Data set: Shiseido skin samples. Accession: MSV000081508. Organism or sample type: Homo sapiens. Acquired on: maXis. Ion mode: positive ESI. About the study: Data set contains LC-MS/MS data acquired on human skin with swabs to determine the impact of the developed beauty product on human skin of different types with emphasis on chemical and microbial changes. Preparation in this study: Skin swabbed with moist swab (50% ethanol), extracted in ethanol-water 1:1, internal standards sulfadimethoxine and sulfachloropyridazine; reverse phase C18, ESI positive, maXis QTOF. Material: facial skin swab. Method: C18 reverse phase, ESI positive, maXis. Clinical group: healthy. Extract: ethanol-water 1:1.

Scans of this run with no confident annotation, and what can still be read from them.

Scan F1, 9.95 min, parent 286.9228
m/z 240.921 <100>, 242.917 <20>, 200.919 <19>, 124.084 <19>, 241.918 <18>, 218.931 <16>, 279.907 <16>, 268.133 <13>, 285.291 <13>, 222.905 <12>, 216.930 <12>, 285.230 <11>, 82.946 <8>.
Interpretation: Likely inorganic or metal-containing ion. This scan alone may not settle the call. Estimated probability 0.74.

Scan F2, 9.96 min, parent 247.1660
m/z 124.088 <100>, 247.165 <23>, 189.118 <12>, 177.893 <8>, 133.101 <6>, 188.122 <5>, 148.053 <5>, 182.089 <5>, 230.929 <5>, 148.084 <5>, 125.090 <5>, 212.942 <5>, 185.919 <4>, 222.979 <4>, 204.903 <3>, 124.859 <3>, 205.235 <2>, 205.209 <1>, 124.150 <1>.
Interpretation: Tentative composition C12H19N6+. This scan alone may not settle the call. Estimated probability 0.87.
Peak formulas, by exact mass: m/z 247.165 C12H19N6+ (precursor) | m/z 124.088 C6H10N3+

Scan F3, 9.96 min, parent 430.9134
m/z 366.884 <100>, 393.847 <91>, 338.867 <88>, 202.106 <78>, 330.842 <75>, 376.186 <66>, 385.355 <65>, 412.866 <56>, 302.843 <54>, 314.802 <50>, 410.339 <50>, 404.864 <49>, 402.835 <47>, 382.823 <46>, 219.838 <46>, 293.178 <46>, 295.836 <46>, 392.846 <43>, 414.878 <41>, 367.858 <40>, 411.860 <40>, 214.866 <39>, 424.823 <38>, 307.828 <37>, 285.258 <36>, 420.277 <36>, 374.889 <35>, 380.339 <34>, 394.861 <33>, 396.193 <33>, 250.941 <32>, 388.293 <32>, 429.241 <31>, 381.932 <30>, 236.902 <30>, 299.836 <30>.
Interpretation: Likely inorganic or metal-containing ion. This scan alone may not settle the call. Estimated probability 0.63.

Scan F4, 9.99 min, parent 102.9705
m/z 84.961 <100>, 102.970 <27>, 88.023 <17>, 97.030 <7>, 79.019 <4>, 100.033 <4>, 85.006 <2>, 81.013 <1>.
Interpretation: Neutral losses: H2O to 84.961.

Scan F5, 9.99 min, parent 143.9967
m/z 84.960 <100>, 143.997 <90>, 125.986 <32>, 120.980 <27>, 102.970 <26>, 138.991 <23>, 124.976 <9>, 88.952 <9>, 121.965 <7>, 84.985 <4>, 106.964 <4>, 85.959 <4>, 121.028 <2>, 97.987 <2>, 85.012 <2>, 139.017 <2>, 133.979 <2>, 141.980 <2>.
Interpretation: Likely inorganic or metal-containing ion. Estimated probability 0.80.

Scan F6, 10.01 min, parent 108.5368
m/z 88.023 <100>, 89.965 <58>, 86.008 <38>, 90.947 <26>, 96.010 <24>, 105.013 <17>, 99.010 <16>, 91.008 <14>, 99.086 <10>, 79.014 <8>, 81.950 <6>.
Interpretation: Likely inorganic or metal-containing ion. This scan alone may not settle the call. Estimated probability 0.77.

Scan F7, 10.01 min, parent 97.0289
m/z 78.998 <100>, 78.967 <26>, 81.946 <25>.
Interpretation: Tentative composition C5H5O2+. This scan alone may not settle the call.

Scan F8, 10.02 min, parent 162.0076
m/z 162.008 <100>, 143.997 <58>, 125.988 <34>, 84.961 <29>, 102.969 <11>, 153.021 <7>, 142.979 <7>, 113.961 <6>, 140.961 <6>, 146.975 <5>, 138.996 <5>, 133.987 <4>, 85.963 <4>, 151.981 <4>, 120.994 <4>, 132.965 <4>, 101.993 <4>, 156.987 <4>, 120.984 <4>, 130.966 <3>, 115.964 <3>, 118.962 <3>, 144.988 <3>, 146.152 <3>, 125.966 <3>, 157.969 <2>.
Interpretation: Likely inorganic or metal-containing ion. Estimated probability 0.80.
